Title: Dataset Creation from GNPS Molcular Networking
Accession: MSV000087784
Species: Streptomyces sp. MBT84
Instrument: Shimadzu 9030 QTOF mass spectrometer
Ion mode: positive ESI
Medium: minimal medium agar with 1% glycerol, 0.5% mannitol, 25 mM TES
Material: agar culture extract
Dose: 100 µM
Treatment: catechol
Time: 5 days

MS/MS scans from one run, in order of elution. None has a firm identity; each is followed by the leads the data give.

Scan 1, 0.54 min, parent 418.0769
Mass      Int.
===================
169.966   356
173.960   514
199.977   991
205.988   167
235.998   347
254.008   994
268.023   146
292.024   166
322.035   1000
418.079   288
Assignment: Likely iron adduct ion: FeC12H26O12+.

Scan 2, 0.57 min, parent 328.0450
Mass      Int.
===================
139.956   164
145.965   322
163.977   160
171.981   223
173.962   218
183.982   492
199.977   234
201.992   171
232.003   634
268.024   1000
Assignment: Likely inorganic or metal-containing ion.

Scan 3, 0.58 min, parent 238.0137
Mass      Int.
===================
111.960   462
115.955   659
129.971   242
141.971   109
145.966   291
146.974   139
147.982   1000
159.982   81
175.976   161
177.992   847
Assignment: Likely inorganic or metal-containing ion.

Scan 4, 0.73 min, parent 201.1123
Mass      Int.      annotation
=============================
100.933   68
101.060   1000      C5H9O2+
111.044   801       C6H7O2+ loss of C4H10O2
113.963   62
115.980   230
117.934   150
129.055   74        C6H9O3+ loss of C4H8O
137.963   87
141.936   49
141.960   122
Assignment: Ion formula C10H17O4+; adduct and structure open. This scan alone may not settle the call.

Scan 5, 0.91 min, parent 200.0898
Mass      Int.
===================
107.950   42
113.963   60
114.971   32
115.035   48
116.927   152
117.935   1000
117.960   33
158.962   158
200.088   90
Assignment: Likely inorganic or metal-containing ion.

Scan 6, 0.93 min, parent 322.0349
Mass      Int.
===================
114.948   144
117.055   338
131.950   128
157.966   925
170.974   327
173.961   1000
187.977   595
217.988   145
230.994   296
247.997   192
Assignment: Likely inorganic or metal-containing ion.

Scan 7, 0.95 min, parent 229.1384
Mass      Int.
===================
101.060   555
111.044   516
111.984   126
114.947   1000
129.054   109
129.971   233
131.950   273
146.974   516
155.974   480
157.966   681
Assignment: No confident formula. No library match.

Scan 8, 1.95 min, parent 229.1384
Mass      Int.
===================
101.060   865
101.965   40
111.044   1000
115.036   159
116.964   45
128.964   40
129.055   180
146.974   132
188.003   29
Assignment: No confident formula. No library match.

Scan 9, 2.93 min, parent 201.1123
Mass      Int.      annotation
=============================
101.059   1000      C5H9O2+
111.044   789       C6H7O2+ loss of C4H10O2
117.935   135
Assignment: Ion formula C10H17O4+; adduct and structure open.

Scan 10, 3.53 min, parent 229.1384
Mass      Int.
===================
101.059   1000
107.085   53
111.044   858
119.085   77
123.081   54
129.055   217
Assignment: By mass alone: 123.081 C8H11O+. No confident formula. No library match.

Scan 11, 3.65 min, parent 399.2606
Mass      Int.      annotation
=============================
209.165   57        C12H21N2O+
210.150   1000
227.176   112       C12H23N2O2+
228.159   107       C12H22NO3+
255.170   150       C13H23N2O3+
272.197   129       C13H26N3O3+
337.213   535       C18H29N2O4+ loss of CH6N2O
354.240   376       C18H32N3O4+ loss of CH3NO
382.235   128       C19H32N3O5+ loss of NH3
399.258   65        C19H35N4O5+ precursor
Assignment: Ion C19H35N4O5+, likely [M+H]+ of C19H34N4O5; structure open.

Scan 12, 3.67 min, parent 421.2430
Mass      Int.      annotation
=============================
375.236   335       C18H32N4NaO3+ loss of CH2O2
376.222   23
393.248   127       C18H34N4NaO4+ loss of CO
394.231   207       C18H33N3NaO5+ loss of HCN
421.243   1000      C19H34N4NaO5+ precursor
Assignment: Ion C19H34N4NaO5+, likely [M+Na]+ of C19H34N4O5; structure open. Another ion of the same compound would help confirm this.

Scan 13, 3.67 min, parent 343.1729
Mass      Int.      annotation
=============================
115.036   123       C3H8NaO3+
229.105   1000      C9H18NaO5+
343.173   931       C15H28NaO7+ precursor
Assignment: Ion formula probably C15H28NaO7+.

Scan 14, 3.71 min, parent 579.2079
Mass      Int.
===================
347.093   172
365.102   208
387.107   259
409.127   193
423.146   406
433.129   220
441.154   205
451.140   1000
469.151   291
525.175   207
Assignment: Precursor loses 3 H2O to 525.175. No confident formula. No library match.

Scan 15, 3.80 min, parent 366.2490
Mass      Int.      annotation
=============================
115.075   1000      C6H11O2+
117.090   29
160.134   104
207.121   38
211.131   136
229.144   83
Assignment: Ion C17H36NO7+, likely [M+NH4]+ of C17H32O7; structure open.

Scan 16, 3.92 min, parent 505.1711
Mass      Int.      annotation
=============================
347.092   413
365.102   917
377.102   267       C22H17O6+
387.107   1000      C20H19O8+
389.102   324       C23H17O6+
423.144   291       C24H23O7+ loss of CH6O4
427.139   305       C23H23O8+ loss of C2H6O3
441.156   289       C24H25O8+ loss of CH2O2 + H2O
451.139   397       C25H23O8+ loss of 3 H2O
487.161   451       C25H27O10+ loss of H2O
Assignment: Ion formula probably C25H29O11+.
Candidates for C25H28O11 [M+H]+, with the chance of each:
Urdamycinone F, CC1OC(c2ccc3c(c2O)C(=O)C2=C(C3=O)C3(O)C(=O)CC(C)(O)CC3(O)CC2O)CC(O)C1O (0.29)
Sergeolide, COC(=O)C12OCC34C(CC5C(C)C6=CC(=O)OC6=CC5(C)C3C(O)C1O)OC(=O)C(OC(C)=O)C24 (0.11)
not listed (0.60)

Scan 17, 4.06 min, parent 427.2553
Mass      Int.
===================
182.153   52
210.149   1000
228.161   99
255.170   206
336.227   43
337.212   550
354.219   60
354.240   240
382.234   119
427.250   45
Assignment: Precursor loses CH3NO to 382.234. Candidate ion formulas, none certain: C20H35N4O6+, score 0.29. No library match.

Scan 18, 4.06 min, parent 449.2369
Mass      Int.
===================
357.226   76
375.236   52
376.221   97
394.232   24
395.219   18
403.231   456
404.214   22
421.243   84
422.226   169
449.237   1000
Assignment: Precursor loses HCN to 422.226, CO to 421.243, CH2O2 to 403.231, C2H2O3 to 375.236. Candidate ion formulas, none certain: C20H34N4NaO6+, score 0.19. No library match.

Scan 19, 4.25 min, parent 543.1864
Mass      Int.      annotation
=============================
395.112   34        C22H19O7+
421.129   143       C24H21O7+
439.139   235       C24H23O8+
451.139   32        C25H23O8+ loss of C3H8O3
463.140   36        C26H23O8+ loss of C2H8O3
469.149   49        C25H25O9+ loss of C3H6O2
481.150   64        C26H25O9+ loss of C2H6O2
507.165   68        C28H27O9+ loss of 2 H2O
525.176   159       C28H29O10+ loss of H2O
543.186   1000      C28H31O11+ precursor
Assignment: Ion formula probably C28H31O11+.

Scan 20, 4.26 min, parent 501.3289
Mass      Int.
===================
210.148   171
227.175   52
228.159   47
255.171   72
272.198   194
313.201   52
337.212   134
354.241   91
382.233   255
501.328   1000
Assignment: Candidate ion formulas, none certain: C24H45N4O7+, score 0.10. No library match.

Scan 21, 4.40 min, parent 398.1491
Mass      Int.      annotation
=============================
182.049   209       C6H8N5S+
248.096   59        C11H14N5S+
266.107   1000      C11H16N5OS+
398.151   243       C16H24N5O5S+ precursor
Assignment: [M+H]+ of C16H23N5O5S, probably 2-Methylthioribosyl-trans-zeatin, CSc1nc(NCC=C(C)CO)c2ncn(C3OC(CO)C(O)C3O)c2n1.
Candidates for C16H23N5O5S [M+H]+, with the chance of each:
2-Methylthioribosyl-trans-zeatin, CSc1nc(NCC=C(C)CO)c2ncn(C3OC(CO)C(O)C3O)c2n1 (0.71)
not listed (0.29)

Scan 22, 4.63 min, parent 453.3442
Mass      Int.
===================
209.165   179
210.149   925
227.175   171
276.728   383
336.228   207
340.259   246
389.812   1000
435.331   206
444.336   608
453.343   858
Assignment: Ion C24H45N4O4+, likely [M+H]+ of C24H44N4O4; structure open.

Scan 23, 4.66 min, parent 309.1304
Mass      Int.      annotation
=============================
221.082   54        C12H13O4+ loss of C2H9NaO2
227.037   48
234.086   346       C11H15NaO4+•
309.132   1000      C14H22NaO6+ precursor
Assignment: Ion formula probably C14H22NaO6+. This scan alone may not settle the call.
Candidates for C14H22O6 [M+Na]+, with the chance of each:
cyclohexyl cyclohexyloxycarbonyloxy carbonate, O=C(OOC(=O)OC1CCCCC1)OC1CCCCC1 (0.17)
not listed (0.83)

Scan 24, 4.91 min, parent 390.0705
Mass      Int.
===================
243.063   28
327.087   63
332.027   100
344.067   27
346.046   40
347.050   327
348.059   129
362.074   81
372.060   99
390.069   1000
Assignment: Ion formula probably C22H13O7+. The selected precursor is its M+1 isotope peak.

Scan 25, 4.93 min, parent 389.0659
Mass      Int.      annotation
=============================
319.061   17
328.036   16
331.023   123
332.032   15
343.061   15
346.047   399
347.055   122       C20H11O6+ loss of C2H2O
361.071   121       C21H13O6+ loss of CO
371.055   58
389.066   1000      C22H13O7+ precursor
Assignment: Ion C22H13O7+, likely [M+H]+ of C22H12O7; structure open.

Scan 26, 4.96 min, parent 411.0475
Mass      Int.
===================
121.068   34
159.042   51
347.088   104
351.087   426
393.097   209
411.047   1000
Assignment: Ion formula C22H12NaO7+; adduct and structure open. Another ion of the same compound would help confirm this.

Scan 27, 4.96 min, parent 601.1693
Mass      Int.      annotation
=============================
409.105   212       C26H17O5+
427.116   75        C26H19O6+
451.142   74
511.170   40
531.164   305       C30H27O9+ loss of C3H2O2
541.150   369       C31H25O9+ loss of C2H4O2
555.165   239       C32H27O9+ loss of CH2O2
573.174   237       C32H29O10+ loss of CO
583.159   1000      C33H27O10+ loss of H2O
601.169   614       C33H29O11+ precursor
Assignment: Ion formula probably C33H29O11+.

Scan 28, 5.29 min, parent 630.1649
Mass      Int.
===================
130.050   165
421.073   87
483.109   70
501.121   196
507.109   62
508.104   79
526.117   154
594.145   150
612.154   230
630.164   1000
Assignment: Precursor loses H2O to 612.154, 2 H2O to 594.145, C5H7NO3 to 501.121. By mass alone: 130.050 C5H8NO3+. No confident formula. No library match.

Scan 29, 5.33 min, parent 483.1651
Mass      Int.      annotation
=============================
307.096   12
335.091   387       C20H15O5+
337.105   12
361.070   10
385.107   40        C24H17O5+ loss of C2H10O4
403.118   40        C24H19O6+ loss of C2H8O3
441.154   39        C24H25O8+ loss of C2H2O
447.144   66        C26H23O7+ loss of 2 H2O
465.155   376       C26H25O8+ loss of H2O
483.165   1000      C26H27O9+ precursor
Assignment: Ion formula probably C26H27O9+.

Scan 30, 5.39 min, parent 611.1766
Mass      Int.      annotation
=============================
365.101   140       C21H17O6+
367.081   314       C20H15O7+
371.091   120       C23H15O5+
389.102   1000      C23H17O6+
407.113   239       C23H19O7+
489.122   174
507.129   394       C27H23O10+
533.141   236
551.155   871       C29H27O11+ loss of C2H4O2
611.175   362       C31H31O13+ precursor
Assignment: Ion C31H31O13+, likely [M+H]+ of C31H30O13; structure open.
